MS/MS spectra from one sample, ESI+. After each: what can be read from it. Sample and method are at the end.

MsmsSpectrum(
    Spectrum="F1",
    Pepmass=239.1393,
    ions=[(84.0815, 103, "C5H10N+ loss of C7H9NO3"), (94.0644, 117, "C6H8N+ loss of C6H11NO3"), (98.9762, 45), (108.0465, 49), (120.0785, 126), (133.0889, 79), (134.0959, 71, "C9H12N+ loss of C3H7NO3"), (136.0399, 151, "C7H6NO2+ loss of C5H13NO"), (148.1118, 1000, "C10H14N+ loss of C2H5NO3"), (149.1148, 155), (153.1040, 89), (166.1228, 175, "C10H16NO+ loss of C2H3NO2"), (175.1236, 390, "C11H15N2+ loss of CH2O2 + H2O"), (176.1258, 98), (178.0877, 56), (194.1178, 41, "C11H16NO2+ loss of CH3NO"), (211.1427, 90, "C11H19N2O2+ loss of CO"), (222.0755, 177), (223.1805, 70)]
)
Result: Ion formula probably C12H19N2O3+. RT = 245 s

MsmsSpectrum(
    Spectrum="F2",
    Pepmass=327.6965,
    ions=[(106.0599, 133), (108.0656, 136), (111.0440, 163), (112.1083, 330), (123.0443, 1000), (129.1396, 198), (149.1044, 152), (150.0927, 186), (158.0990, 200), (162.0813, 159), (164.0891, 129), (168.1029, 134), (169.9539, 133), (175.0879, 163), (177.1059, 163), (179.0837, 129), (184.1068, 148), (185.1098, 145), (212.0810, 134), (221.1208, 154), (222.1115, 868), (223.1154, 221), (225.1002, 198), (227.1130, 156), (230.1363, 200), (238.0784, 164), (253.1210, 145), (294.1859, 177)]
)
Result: Small ions: 108.0656 C3H10NO3+. RT = 244 s

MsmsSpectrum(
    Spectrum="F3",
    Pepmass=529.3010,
    ions=[(123.0393, 119, "C2H7N2O4+"), (130.1417, 92), (134.0939, 109), (145.0615, 107, "C5H9N2O3+"), (148.0753, 95, "C9H10NO+"), (163.0370, 265, "C7H5N3O2+•"), (165.0546, 114, "C9H9O3+"), (178.0563, 132), (179.0405, 108), (217.0938, 103, "C7H13N4O4+"), (220.0956, 141, "C12H14NO3+"), (222.0813, 122), (222.1135, 1000, "C12H16NO3+"), (270.0919, 115, "C19H12NO+"), (271.1049, 111), (285.1214, 94), (291.1686, 141, "C16H23N2O3+"), (293.1839, 566), (294.1875, 171), (328.1145, 95), (355.2170, 112, "C25H27N2+ loss of C3H14N2O6"), (367.2665, 156), (370.1594, 92), (401.1598, 94), (510.1851, 92), (527.2001, 103), (527.2360, 198), (529.2962, 243, "C28H41N4O6+ precursor")]
)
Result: Ion formula probably C28H41N4O6+. RT = 228 s

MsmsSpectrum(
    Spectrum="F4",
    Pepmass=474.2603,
    ions=[(123.0436, 110, "C7H7O2+"), (165.0544, 139, "C9H9O3+"), (222.1134, 1000, "C12H16NO3+"), (223.1161, 148), (236.1286, 98, "C13H18NO3+"), (293.1862, 45, "C16H25N2O3+ loss of C9H11NO3"), (474.2600, 293, "C25H36N3O6+ precursor")]
)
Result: Likely Di-dihydrocaffeoyl spermidine, O=C(CCc1ccc(O)c(O)c1)NCCCCNCCCNC(=O)CCc1ccc(O)c(O)c1 (C25H35N3O6, [M+H]+). Likely class: Phenols. RT = 251 s.
Structure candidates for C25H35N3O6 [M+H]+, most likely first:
  Di-dihydrocaffeoyl spermidine, O=C(CCc1ccc(O)c(O)c1)NCCCCNCCCNC(=O)CCc1ccc(O)c(O)c1 80%
  NCCCCN(CCCNC(=O)CCc1ccc(O)c(O)c1)C(=O)CCc1ccc(O)c(O)c1 6%
  NCCCNCCCCN(C(=O)CCc1ccc(O)c(O)c1)C(=O)CCc1ccc(O)c(O)c1 3%
  NCCCN(CCCCNC(=O)CCc1ccc(O)c(O)c1)C(=O)CCc1ccc(O)c(O)c1 3%
  not listed 8%

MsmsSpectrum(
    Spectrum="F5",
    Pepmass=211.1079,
    ions=[(82.0682, 224), (87.0426, 113), (94.0636, 318), (103.0561, 124), (105.0751, 107), (108.0471, 168), (108.0823, 184), (109.0729, 89), (113.0646, 78), (117.0576, 103, "C8H7N+•"), (120.0807, 225, "C8H10N+ loss of C2H5NO3"), (124.0625, 97), (132.0802, 490, "C9H10N+ loss of CH5NO3"), (133.0783, 80), (134.0225, 125, "C7H4NO2+ loss of C3H11NO"), (136.0782, 80), (137.1053, 115), (148.0801, 97), (148.1115, 115), (150.0908, 1000, "C9H12NO+ loss of CH3NO2"), (151.0952, 337), (152.0599, 120), (168.1044, 97), (176.0698, 345, "C10H10NO2+ loss of H2O + NH3"), (177.0715, 125), (178.0819, 81), (183.0976, 85), (194.0820, 135, "C10H12NO3+ loss of NH3")]
)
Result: C10H15N2O3+; most likely C10H14N2O3 as [M+H]+. No structure assigned. RT = 245 s

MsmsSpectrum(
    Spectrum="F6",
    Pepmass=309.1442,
    ions=[(108.0807, 245, "C7H10N+"), (135.0898, 292), (145.0756, 259, "C9H9N2+ loss of C6H12O5"), (169.0759, 278, "C11H9N2+ loss of C4H12O5"), (171.0950, 236), (173.1082, 380, "C11H13N2+ loss of C4H8O5"), (183.0916, 298, "C12H11N2+ loss of C3H10O5"), (184.0948, 328), (185.0760, 283), (185.1076, 401, "C12H13N2+ loss of C3H8O5"), (199.0900, 316), (200.0930, 576, "C9H14NO4+ loss of C6H7NO"), (201.1050, 315), (203.0839, 225), (212.0912, 210, "C10H14NO4+ loss of C5H7NO"), (213.1013, 1000, "C13H13N2O+ loss of C2H8O4"), (219.1152, 281), (227.1159, 316, "C11H17NO4+•"), (229.0970, 219, "C13H13N2O2+ loss of C2H8O3"), (231.1113, 401, "C13H15N2O2+ loss of C2H6O3"), (233.1622, 259), (243.1143, 213, "C14H15N2O2+ loss of CH6O3"), (251.1748, 679), (255.1129, 245, "C15H15N2O2+ loss of 3 H2O"), (273.1222, 525, "C15H17N2O3+ loss of 2 H2O"), (291.1354, 505, "C15H19N2O4+ loss of H2O"), (292.1338, 234), (309.1417, 277, "C15H21N2O5+ precursor")]
)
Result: Ion formula probably C15H21N2O5+. This scan alone may not settle the call. RT = 242 s

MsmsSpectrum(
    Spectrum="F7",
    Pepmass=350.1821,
    ions=[(98.0596, 129, "C5H8NO+"), (132.0809, 227, "C9H10N+"), (133.0826, 42), (134.0961, 82, "C9H12N+"), (148.0740, 47), (160.0762, 222, "C10H10NO+ loss of C6H14N4O3"), (162.0897, 41), (163.0493, 121, "C8H7N2O2+ loss of C8H17N3O2"), (177.1037, 57), (184.0955, 49), (188.0687, 92), (202.0965, 69, "C11H12N3O+ loss of C5H12N2O3"), (205.0966, 191, "C11H13N2O2+ loss of C5H11N3O2"), (230.0927, 75, "C12H12N3O2+ loss of C4H12N2O2"), (245.1284, 71, "C14H17N2O2+ loss of C2H7N3O2"), (273.1218, 47), (290.1489, 399, "C15H20N3O3+ loss of CH4N2O"), (291.1345, 1000, "C15H19N2O4+ loss of CH5N3"), (292.1378, 174), (333.1574, 51, "C16H21N4O4+ loss of NH3"), (350.1819, 458, "C16H24N5O4+ precursor")]
)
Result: C16H24N5O4+; most likely C16H23N5O4 as [M+H]+. No structure assigned. RT = 245 s

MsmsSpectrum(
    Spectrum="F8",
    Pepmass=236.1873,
    ions=[(80.0526, 90), (98.0585, 71), (110.0676, 72), (121.0735, 89), (122.0826, 74), (127.0390, 121), (132.0768, 82), (135.0907, 272, "C8H11N2+ loss of C4H11N3"), (136.0970, 149), (139.0863, 99), (145.0797, 117), (145.1380, 77), (147.0906, 255, "C9H11N2+ loss of C3H11N3"), (162.1111, 78), (163.0927, 116), (173.1048, 131), (175.1262, 101), (176.1201, 82), (177.0698, 113), (177.1386, 1000, "C11H17N2+ loss of CH5N3"), (178.1402, 149), (190.0901, 94), (191.0745, 81), (205.1565, 80), (207.0544, 95), (208.0866, 73), (210.1136, 82), (219.1593, 81, "C12H19N4+ loss of NH3")]
)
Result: Ion formula probably C12H22N5+. RT = 257 s.
Structure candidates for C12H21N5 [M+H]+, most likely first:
  NCCNC1CNCC1Cc1cccc(N)n1 29%
  Cc1cc(C=NN=C(N)N)c(C)n1CC(C)C 13%
  CN1CCCC2(C1)NC(CN)Cc1[nH]cnc12 3%
  not listed 55%

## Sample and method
Organism or sample type: Solanum tuberosum
Instrument: maXis Impact
Flesh color: White
Strain: Atlantic
Treatment: Chips
Method: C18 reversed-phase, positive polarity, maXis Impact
Material: potato tuber
Dataset: Potato Metabolites - C18-LC-MS/MS - Positive Polarity
Accession: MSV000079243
